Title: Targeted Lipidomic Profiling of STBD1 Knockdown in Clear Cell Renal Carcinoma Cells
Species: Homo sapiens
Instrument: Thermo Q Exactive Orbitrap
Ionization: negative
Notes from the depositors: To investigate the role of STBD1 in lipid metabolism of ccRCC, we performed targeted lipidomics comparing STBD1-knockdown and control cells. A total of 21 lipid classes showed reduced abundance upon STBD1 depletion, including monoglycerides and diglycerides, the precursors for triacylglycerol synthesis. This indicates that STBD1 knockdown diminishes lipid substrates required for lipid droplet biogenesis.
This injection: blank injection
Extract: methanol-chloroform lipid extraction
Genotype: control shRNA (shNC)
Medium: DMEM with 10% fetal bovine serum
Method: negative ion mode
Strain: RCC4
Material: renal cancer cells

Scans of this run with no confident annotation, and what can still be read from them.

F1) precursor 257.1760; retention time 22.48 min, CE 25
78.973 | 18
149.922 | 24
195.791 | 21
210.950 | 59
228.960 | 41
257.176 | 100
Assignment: Tentative composition C14H25O4-. Some main peaks are unassigned, so the spectrum may be mixed. The spectrum may be mixed.

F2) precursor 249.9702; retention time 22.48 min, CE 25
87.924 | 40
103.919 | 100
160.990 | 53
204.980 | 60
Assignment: Likely inorganic or metal-containing ion. The spectrum may be mixed.

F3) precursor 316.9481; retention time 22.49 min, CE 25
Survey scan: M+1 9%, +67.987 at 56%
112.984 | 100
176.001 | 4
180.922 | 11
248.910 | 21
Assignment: Likely inorganic or metal-containing ion.

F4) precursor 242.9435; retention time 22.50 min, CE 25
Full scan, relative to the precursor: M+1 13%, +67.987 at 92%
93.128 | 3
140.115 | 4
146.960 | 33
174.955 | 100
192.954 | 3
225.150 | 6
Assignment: Likely inorganic or metal-containing ion. This scan alone may not settle the call.

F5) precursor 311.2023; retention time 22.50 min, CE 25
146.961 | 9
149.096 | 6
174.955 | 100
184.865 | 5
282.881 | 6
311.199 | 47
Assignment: Tentative composition C21H27O2-. Some main peaks are unassigned, so the spectrum may be mixed. The spectrum may be mixed.

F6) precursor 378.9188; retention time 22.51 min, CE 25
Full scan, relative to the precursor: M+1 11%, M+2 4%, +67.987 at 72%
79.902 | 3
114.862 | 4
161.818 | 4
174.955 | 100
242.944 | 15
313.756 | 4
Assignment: Likely inorganic or metal-containing ion.

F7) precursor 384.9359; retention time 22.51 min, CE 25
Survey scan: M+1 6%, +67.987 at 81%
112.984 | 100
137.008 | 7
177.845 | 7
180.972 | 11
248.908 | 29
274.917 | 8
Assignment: Probably not a sample metabolite as such: salt cluster ion, C6O6F9Na2-.

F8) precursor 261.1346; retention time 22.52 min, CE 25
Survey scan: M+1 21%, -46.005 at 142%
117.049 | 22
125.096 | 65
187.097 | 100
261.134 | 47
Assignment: Tentative composition C12H21O6-.
Fragment ions: 187.097 = C9H15O4- (loss of C3H6O2) | 261.134 = precursor

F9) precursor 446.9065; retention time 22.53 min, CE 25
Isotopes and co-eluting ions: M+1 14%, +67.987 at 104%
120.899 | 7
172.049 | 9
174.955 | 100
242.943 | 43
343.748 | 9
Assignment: Likely inorganic or metal-containing ion.

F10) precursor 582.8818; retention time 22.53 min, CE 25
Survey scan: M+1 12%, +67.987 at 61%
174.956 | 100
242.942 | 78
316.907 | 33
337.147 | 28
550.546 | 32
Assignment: Likely inorganic or metal-containing ion.

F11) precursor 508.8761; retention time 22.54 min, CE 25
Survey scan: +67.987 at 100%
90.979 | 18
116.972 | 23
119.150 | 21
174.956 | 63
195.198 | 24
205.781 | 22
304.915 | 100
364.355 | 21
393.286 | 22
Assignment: Likely inorganic or metal-containing ion.

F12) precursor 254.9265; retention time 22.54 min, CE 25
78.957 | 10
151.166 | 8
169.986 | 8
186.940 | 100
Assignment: Likely inorganic or metal-containing ion. The spectrum may be mixed.

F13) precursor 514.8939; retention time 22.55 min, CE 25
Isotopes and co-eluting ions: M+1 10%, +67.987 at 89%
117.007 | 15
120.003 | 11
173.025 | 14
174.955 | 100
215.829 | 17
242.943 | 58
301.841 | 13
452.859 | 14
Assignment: Likely inorganic or metal-containing ion.

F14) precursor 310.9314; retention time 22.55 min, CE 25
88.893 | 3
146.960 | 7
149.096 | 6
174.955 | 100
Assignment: Likely inorganic or metal-containing ion. The spectrum may be mixed.

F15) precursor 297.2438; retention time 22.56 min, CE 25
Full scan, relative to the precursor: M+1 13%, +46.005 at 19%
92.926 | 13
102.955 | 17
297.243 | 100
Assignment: Composition C18H33O3-; not identified further. This scan alone may not settle the call.

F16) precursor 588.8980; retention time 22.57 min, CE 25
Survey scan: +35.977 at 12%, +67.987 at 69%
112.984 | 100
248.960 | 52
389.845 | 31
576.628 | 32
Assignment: Likely inorganic or metal-containing ion.

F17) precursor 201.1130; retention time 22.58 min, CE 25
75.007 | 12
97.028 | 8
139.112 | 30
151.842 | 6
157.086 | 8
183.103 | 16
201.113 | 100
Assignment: Tentative composition C10H17O4-. The spectrum may be mixed.
Fragment ions: 139.112 = C9H15O- (loss of CH2O3) | 183.103 = C10H15O3- (loss of H2O) | 201.113 = precursor

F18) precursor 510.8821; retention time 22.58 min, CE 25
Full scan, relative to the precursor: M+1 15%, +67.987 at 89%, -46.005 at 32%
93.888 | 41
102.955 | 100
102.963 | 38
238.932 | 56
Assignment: Likely inorganic or metal-containing ion.

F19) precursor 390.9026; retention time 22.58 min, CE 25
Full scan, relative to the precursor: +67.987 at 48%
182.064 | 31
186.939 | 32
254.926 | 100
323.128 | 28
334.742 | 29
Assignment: Likely inorganic or metal-containing ion.

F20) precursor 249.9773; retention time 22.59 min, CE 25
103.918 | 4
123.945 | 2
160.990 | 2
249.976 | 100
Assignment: Likely inorganic or metal-containing ion. This scan alone may not settle the call.

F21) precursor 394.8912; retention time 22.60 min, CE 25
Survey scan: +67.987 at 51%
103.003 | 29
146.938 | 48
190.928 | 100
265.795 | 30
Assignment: Likely inorganic or metal-containing ion.

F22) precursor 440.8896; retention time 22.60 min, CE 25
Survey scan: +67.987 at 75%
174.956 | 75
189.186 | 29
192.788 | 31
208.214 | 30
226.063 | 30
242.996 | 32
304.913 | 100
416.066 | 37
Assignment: Likely inorganic or metal-containing ion.
